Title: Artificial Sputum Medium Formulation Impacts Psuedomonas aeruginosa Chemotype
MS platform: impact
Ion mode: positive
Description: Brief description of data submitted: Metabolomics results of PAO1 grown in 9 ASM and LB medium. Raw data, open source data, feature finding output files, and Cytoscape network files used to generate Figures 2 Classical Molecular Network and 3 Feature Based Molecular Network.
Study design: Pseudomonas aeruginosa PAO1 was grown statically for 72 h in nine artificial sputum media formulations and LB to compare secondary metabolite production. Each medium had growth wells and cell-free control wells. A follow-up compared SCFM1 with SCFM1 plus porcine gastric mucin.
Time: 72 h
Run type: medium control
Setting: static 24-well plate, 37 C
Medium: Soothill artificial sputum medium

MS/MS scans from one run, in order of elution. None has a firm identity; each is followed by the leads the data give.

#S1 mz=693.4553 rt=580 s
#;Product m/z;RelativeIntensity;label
1;693.456;999;precursor
2;505.352;106;
3;211.094;72;C9H16NaO4+
4;437.215;66;C21H34NaO8+
5;691.446;58;
6;506.356;43;
7;691.509;40;
8;171.102;23;C9H15O3+
9;438.220;21;
10;209.081;19;C11H13O4+
11;507.357;17;
12;193.081;17;
13;483.366;13;
14;227.133;11;
15;184.073;11;
16;491.371;8;
17;109.105;8;
18;249.108;7;C12H18NaO4+
ID: Best ion formula, uncertain: C37H66NaO10+.

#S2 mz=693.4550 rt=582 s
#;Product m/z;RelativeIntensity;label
1;693.455;999;precursor
2;505.350;141;
3;437.215;71;C21H34NaO8+
4;211.093;57;C9H16NaO4+
5;506.351;48;
6;227.128;26;C12H19O4+
7;483.367;23;
8;171.102;17;C9H15O3+
9;438.220;16;
10;507.355;12;
11;125.097;10;C8H13O+
12;691.440;10;
13;249.109;9;C12H18NaO4+
14;239.239;8;
15;691.508;8;
16;691.475;7;
17;184.073;7;
18;212.095;7;
ID: Best ion formula, uncertain: C37H66NaO10+.

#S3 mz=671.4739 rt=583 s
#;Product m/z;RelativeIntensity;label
1;227.127;999;C12H19O4+
2;483.370;703;C28H51O6+ loss of C9H16O4
3;171.101;629;C9H15O3+
4;415.230;610;C21H35O8+
5;397.221;543;C21H33O7+
6;653.464;516;C37H65O9+ loss of H2O
7;125.095;214;C8H13O+
8;416.239;174;C21H36O8+•
9;484.371;172;
10;669.468;166;
11;97.101;150;C7H13+
12;228.132;145;
13;398.227;140;
14;654.465;124;
15;135.079;115;C9H11O+
16;245.137;113;C12H21O5+
17;189.113;98;C9H17O4+
18;613.353;83;
ID: Best ion formula, uncertain: C37H67O10+.

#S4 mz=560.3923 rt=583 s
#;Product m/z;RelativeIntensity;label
1;560.391;999;precursor
2;500.371;199;C29H51NNaO4+ loss of C2H4O2
3;236.127;177;C13H18NO3+
4;558.376;162;
5;448.269;131;C23H39NNaO6+ loss of C8H16
6;388.245;121;C21H35NNaO4+ loss of C10H20O2
7;305.174;91;
8;501.372;89;
9;254.138;87;C13H20NO4+
10;208.133;60;C12H18NO2+
11;519.259;44;
12;197.081;43;C10H13O4+
13;449.269;42;
14;184.070;40;
15;234.116;35;
16;446.250;34;C23H37NNaO6+ loss of C8H18
17;306.175;28;
18;276.122;27;
ID: C31H55NNaO6+; most likely C31H55NO6 as [M+Na]+. No structure assigned.

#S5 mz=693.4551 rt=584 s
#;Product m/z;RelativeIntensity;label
1;693.454;999;precursor
2;505.351;159;
3;437.216;87;C21H34NaO8+
4;211.095;79;C9H16NaO4+
5;506.354;53;
6;227.128;32;C12H19O4+
7;438.217;25;
8;171.101;23;C9H15O3+
9;125.097;20;C8H13O+
10;691.446;19;
11;249.108;12;C12H18NaO4+
12;184.072;12;
13;520.398;11;
14;483.364;9;C26H52NaO6+
15;691.492;9;
16;212.099;8;
17;507.360;8;
18;99.116;7;C7H15+
ID: Best ion formula, uncertain: C37H66NaO10+.

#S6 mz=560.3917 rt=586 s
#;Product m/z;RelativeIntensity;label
1;560.393;999;precursor
2;236.127;212;C13H18NO3+
3;500.371;169;C29H51NNaO4+ loss of C2H4O2
4;448.268;155;C23H39NNaO6+ loss of C8H16
5;388.250;110;
6;501.373;84;
7;558.377;55;
8;163.114;51;
9;190.123;50;C12H16NO+
10;276.120;48;C13H19NNaO4+
11;260.163;45;
12;254.140;41;C13H20NO4+
13;184.072;40;
14;519.261;38;
15;252.123;30;C13H18NO4+
16;502.383;30;
17;305.175;28;C18H25O4+
18;449.271;26;
ID: C31H55NNaO6+; most likely C31H55NO6 as [M+Na]+. No structure assigned.

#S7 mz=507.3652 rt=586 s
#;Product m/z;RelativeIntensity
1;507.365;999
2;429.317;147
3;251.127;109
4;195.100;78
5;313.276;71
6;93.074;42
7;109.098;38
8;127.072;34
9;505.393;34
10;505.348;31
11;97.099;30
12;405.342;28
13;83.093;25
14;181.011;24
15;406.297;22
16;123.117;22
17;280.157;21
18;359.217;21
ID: Best ion formula, uncertain: C28H52NaO6+.

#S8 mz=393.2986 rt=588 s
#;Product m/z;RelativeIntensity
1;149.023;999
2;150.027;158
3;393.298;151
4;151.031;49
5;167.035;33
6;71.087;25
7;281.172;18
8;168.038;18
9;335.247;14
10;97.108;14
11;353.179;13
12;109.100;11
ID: Best ion formula, uncertain: C22H42NaO4+. This scan alone may not settle the call.

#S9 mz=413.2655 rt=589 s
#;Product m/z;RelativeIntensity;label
1;413.265;999;precursor
2;301.141;515;C16H22NaO4+ loss of C8H16
3;320.258;258;
4;189.016;254;C8H6NaO4+
5;171.004;241;
6;91.055;173;
7;371.161;97;
8;209.079;92;C9H14NaO4+
9;386.059;91;
10;302.148;85;C16H23NaO4+•
11;72.085;68;
12;411.342;68;
13;306.832;67;
14;352.363;63;
15;179.019;52;
16;166.090;51;
17;317.285;51;C22H37O+ loss of C2HNaO3
18;300.208;50;
ID: Tentatively Diisooctyl phthalate, CC(C)CCCCCOC(=O)c1ccccc1C(=O)OCCCCCC(C)C or a related isomer (C24H38O4, [M+Na]+). Class: Benzene and substituted derivatives.
Chance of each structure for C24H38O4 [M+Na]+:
- Dioctyl Phthalate, CCCCCCCCOC(=O)c1ccccc1C(=O)OCCCCCCCC (0.30)
- Diisooctyl phthalate, CC(C)CCCCCOC(=O)c1ccccc1C(=O)OCCCCCC(C)C (0.26)
- CCCCCCC(C)OC(=O)c1ccccc1C(=O)OC(C)CCCCCC (0.05)
- something else (0.39)

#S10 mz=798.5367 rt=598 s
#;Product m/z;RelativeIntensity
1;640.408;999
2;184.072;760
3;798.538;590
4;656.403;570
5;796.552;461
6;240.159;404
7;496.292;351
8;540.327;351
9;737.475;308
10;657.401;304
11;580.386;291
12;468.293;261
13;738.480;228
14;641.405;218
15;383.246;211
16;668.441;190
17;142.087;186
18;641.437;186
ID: By mass alone: 142.087 C7H12NO2+. No formula scored well. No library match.

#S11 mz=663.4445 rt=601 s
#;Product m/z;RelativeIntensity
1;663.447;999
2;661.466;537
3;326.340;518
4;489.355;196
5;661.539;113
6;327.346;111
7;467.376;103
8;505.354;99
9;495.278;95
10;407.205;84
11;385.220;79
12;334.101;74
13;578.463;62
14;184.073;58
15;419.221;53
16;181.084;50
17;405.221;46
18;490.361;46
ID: No formula scored well. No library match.

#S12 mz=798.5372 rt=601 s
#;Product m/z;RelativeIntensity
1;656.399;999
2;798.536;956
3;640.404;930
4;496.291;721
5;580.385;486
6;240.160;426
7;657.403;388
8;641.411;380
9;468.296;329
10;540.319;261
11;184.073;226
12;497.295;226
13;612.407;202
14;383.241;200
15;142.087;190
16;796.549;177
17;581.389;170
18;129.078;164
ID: By mass alone: 142.087 C7H12NO2+. No formula scored well. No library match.

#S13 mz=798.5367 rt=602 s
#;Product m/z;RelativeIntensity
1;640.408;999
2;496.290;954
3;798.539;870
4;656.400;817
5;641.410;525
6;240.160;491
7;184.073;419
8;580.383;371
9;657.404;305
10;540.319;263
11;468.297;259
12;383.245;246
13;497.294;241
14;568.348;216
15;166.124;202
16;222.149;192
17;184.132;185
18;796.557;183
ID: No formula scored well. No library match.

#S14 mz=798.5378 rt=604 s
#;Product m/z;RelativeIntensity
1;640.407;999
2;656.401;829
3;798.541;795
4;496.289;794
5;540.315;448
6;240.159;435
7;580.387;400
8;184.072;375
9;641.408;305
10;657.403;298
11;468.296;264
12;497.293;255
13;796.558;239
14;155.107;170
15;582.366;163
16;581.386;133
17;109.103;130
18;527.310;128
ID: By mass alone: 155.107 C9H15O2+. No formula scored well. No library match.

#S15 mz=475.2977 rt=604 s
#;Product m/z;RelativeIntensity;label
1;307.109;999;C16H20O4P+ loss of C12H24
2;251.046;846;C12H12O4P+
3;363.172;826;C20H28O4P+ loss of C8H16
4;308.112;277;
5;364.176;155;
6;252.050;125;
7;419.234;103;C24H36O4P+ loss of C4H8
8;473.236;67;
9;365.177;64;
10;306.098;37;
11;473.397;35;
12;473.349;35;
13;381.189;32;
14;475.292;29;precursor
15;420.240;28;
16;84.044;28;
17;176.018;28;
18;59.059;27;
ID: C28H44O4P+; most likely C28H43O4P as [M+H]+. No structure assigned.
Chance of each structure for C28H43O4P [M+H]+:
- bis(2,4-ditert-butylphenyl) hydrogen phosphate, CC(C)(C)c1ccc(OP(=O)(O)Oc2ccc(C(C)(C)C)cc2C(C)(C)C)c(C(C)(C)C)c1 (0.30)
- bis(2,6-ditert-butylphenyl) hydrogen phosphate, CC(C)(C)c1cccc(C(C)(C)C)c1OP(=O)(O)Oc1c(C(C)(C)C)cccc1C(C)(C)C (0.07)
- CC(C)(C)CC(C)(C)c1ccc(OP(=O)(O)Oc2ccc(C(C)(C)CC(C)(C)C)cc2)cc1 (0.04)
- bis(3,5-ditert-butylphenyl) hydrogen phosphate, CC(C)(C)c1cc(OP(=O)(O)Oc2cc(C(C)(C)C)cc(C(C)(C)C)c2)cc(C(C)(C)C)c1 (0.03)
- something else (0.56)

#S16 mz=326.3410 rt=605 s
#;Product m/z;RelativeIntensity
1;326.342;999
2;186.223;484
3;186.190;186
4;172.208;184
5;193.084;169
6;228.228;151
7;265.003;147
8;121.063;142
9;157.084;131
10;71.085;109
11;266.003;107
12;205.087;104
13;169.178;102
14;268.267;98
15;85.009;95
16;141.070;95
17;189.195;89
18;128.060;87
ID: Best ion formula, uncertain: C21H44NO+. This scan alone may not settle the call.

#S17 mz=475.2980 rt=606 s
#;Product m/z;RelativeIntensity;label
1;307.109;999;C16H20O4P+ loss of C12H24
2;363.171;683;C20H28O4P+ loss of C8H16
3;251.046;640;C12H12O4P+
4;308.110;198;
5;364.174;198;
6;419.236;85;C24H36O4P+ loss of C4H8
7;252.052;80;
8;184.071;52;
9;226.215;41;
10;398.949;35;
11;308.257;33;
12;314.925;33;
13;296.917;30;
14;101.074;27;
15;315.136;27;
16;201.013;26;
17;118.088;26;
18;254.898;25;
ID: C28H44O4P+; most likely C28H43O4P as [M+H]+. No structure assigned. Class: Organic phosphoric acids and derivatives.
Chance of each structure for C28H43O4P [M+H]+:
- bis(2,4-ditert-butylphenyl) hydrogen phosphate, CC(C)(C)c1ccc(OP(=O)(O)Oc2ccc(C(C)(C)C)cc2C(C)(C)C)c(C(C)(C)C)c1 (0.30)
- bis(2,6-ditert-butylphenyl) hydrogen phosphate, CC(C)(C)c1cccc(C(C)(C)C)c1OP(=O)(O)Oc1c(C(C)(C)C)cccc1C(C)(C)C (0.07)
- CC(C)(C)CC(C)(C)c1ccc(OP(=O)(O)Oc2ccc(C(C)(C)CC(C)(C)C)cc2)cc1 (0.04)
- bis(3,5-ditert-butylphenyl) hydrogen phosphate, CC(C)(C)c1cc(OP(=O)(O)Oc2cc(C(C)(C)C)cc(C(C)(C)C)c2)cc(C(C)(C)C)c1 (0.03)
- something else (0.56)

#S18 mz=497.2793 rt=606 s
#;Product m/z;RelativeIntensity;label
1;497.279;999;precursor
2;441.218;249;C20H33N4O5S+ loss of C4H8
3;123.039;96;C2H7N2O4+
4;442.219;94;
5;280.162;79;C15H24N2OS+•
6;310.128;76;C13H18N4O5+•
7;152.057;65;C7H8N2O2+•
8;125.027;60;C3H9O3S+
9;83.087;54;
10;168.141;54;
11;237.168;54;
12;251.087;52;C20H11+
13;286.197;51;
14;295.153;51;
15;495.241;51;
16;351.752;50;
17;219.095;49;C12H15N2S+
18;495.575;49;
ID: Tentatively Cc1c(C)c(S(=O)(=O)NC(N)=NCCCC(N)C(=O)OC(C)(C)C)c(C)c2c1OC(C)(C)CC2 (C24H40N4O5S, [M+H]+). This scan alone may not settle the call.
Chance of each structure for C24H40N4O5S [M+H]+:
- Cc1c(C)c(S(=O)(=O)NC(N)=NCCCC(N)C(=O)OC(C)(C)C)c(C)c2c1OC(C)(C)CC2 (0.63)
- something else (0.37)

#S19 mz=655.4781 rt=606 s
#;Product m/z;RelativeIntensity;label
1;399.238;999;C21H35O7+
2;227.127;902;C12H19O4+
3;171.101;536;C9H15O3+
4;467.373;506;C28H51O5+ loss of C9H16O4
5;381.226;439;C21H33O6+
6;483.368;413;C28H51O6+ loss of C9H16O3
7;637.467;374;C37H65O8+ loss of H2O
8;125.097;342;C8H13O+
9;155.108;265;
10;400.245;211;C21H36O7+•
11;468.381;208;
12;638.471;143;
13;109.102;135;C8H13+
14;228.132;115;
15;382.232;92;
16;313.277;90;
17;137.132;77;C10H17+
18;239.237;72;C16H31O+
ID: Best ion formula, uncertain: C37H67O9+.

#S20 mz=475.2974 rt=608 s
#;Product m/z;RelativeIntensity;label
1;363.171;999;C20H28O4P+ loss of C8H16
2;307.110;843;C16H20O4P+ loss of C12H24
3;251.046;641;C12H12O4P+
4;364.175;265;
5;308.113;145;
6;252.051;122;
7;419.241;66;
8;420.236;61;
9;175.015;39;
10;473.368;30;
11;356.938;27;
12;240.130;23;
13;308.262;23;
14;365.179;22;
15;371.157;22;
16;153.077;21;
17;137.099;20;
18;149.129;20;
ID: C28H44O4P+; most likely C28H43O4P as [M+H]+. No structure assigned.
Chance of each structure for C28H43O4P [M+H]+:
- bis(2,4-ditert-butylphenyl) hydrogen phosphate, CC(C)(C)c1ccc(OP(=O)(O)Oc2ccc(C(C)(C)C)cc2C(C)(C)C)c(C(C)(C)C)c1 (0.30)
- bis(2,6-ditert-butylphenyl) hydrogen phosphate, CC(C)(C)c1cccc(C(C)(C)C)c1OP(=O)(O)Oc1c(C(C)(C)C)cccc1C(C)(C)C (0.07)
- CC(C)(C)CC(C)(C)c1ccc(OP(=O)(O)Oc2ccc(C(C)(C)CC(C)(C)C)cc2)cc1 (0.04)
- bis(3,5-ditert-butylphenyl) hydrogen phosphate, CC(C)(C)c1cc(OP(=O)(O)Oc2cc(C(C)(C)C)cc(C(C)(C)C)c2)cc(C(C)(C)C)c1 (0.03)
- something else (0.56)

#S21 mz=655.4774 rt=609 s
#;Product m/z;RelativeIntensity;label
1;399.236;999;C21H35O7+
2;227.128;884;C12H19O4+
3;467.373;850;C28H51O5+ loss of C9H16O4
4;171.102;494;C9H15O3+
5;637.468;452;C37H65O8+ loss of H2O
6;381.228;437;C21H33O6+
7;109.101;335;C8H13+
8;483.368;284;C28H51O6+ loss of C9H16O3
9;229.145;235;C12H21O4+
10;155.108;203;
11;400.242;195;
12;468.380;195;
13;152.070;180;
14;382.233;169;
15;313.272;167;
16;638.475;161;C37H66O8+•
17;125.096;144;C8H13O+
18;95.085;143;C7H11+
ID: Best ion formula, uncertain: C37H67O9+.

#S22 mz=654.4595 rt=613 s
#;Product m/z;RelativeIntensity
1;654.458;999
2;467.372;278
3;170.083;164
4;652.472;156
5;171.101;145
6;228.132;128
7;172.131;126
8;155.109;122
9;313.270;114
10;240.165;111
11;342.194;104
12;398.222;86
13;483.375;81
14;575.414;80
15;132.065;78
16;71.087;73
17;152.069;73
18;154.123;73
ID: By mass alone: 154.123 C9H16NO+, 132.065 C5H10NO3+. No formula scored well. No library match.

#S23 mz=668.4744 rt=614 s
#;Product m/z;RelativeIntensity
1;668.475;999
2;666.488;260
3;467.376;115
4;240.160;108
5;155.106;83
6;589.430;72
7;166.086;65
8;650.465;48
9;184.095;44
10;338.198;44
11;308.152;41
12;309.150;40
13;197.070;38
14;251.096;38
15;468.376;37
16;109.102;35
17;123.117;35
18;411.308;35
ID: Neutral losses: H2O to 650.465. By mass alone: 123.117 C9H15+, 109.102 C8H13+. No formula scored well. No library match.

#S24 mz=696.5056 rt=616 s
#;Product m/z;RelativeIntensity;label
1;696.506;999;precursor
2;240.159;169;C13H22NO3+
3;694.491;77;
4;439.341;52;C26H47O5+
5;678.493;45;C39H68NO8+ loss of H2O
6;542.404;44;C30H56NO7+ loss of C9H14O2
7;383.245;43;
8;86.060;41;C4H8NO+
9;241.165;40;
10;222.151;31;
11;468.298;30;C25H42NO7+
12;486.312;28;
13;109.102;27;C8H13+
14;166.123;27;C10H16NO+
15;610.469;25;C35H64NO7+ loss of C4H6O2
16;154.122;22;
17;467.377;22;
18;679.509;20;
ID: Best ion formula, uncertain: C39H70NO9+. This scan alone may not settle the call.

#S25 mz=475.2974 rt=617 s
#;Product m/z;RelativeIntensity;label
1;251.047;999;C12H12O4P+
2;363.172;825;C20H28O4P+ loss of C8H16
3;307.109;782;C16H20O4P+ loss of C12H24
4;364.175;237;
5;308.112;181;
6;419.236;121;C24H36O4P+ loss of C4H8
7;252.050;112;
8;362.234;53;
9;420.244;34;
10;296.920;30;
11;147.116;30;
12;365.185;30;
13;288.233;29;
14;160.114;28;
15;356.935;28;
16;309.114;26;
17;473.347;23;
18;91.056;21;
ID: C28H44O4P+; most likely C28H43O4P as [M+H]+. No structure assigned. Class: Organic phosphoric acids and derivatives.
Chance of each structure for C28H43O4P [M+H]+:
- bis(2,4-ditert-butylphenyl) hydrogen phosphate, CC(C)(C)c1ccc(OP(=O)(O)Oc2ccc(C(C)(C)C)cc2C(C)(C)C)c(C(C)(C)C)c1 (0.30)
- bis(2,6-ditert-butylphenyl) hydrogen phosphate, CC(C)(C)c1cccc(C(C)(C)C)c1OP(=O)(O)Oc1c(C(C)(C)C)cccc1C(C)(C)C (0.07)
- CC(C)(C)CC(C)(C)c1ccc(OP(=O)(O)Oc2ccc(C(C)(C)CC(C)(C)C)cc2)cc1 (0.04)
- bis(3,5-ditert-butylphenyl) hydrogen phosphate, CC(C)(C)c1cc(OP(=O)(O)Oc2cc(C(C)(C)C)cc(C(C)(C)C)c2)cc(C(C)(C)C)c1 (0.03)
- something else (0.56)
